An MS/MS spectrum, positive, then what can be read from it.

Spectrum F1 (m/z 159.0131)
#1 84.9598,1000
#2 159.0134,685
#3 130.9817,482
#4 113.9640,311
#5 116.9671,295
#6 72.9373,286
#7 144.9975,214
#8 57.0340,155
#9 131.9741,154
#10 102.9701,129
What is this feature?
Likely inorganic or metal-containing ion. (p = 0.80). It comes off at 19 s.

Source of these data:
Organism or sample type: Mus musculus
Mass spectrometer: Q Exactive
Sleep: ad libitum
Treatment: MV
Material: stool
Strain: C57BL/6N
Method: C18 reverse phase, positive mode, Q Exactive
Time: necropsy
Latitude and longitude as deposited: 42.06 N, 87.67 W
Extract: methanol-water (1:1)
Data set: ONR Primary - Stool
MassIVE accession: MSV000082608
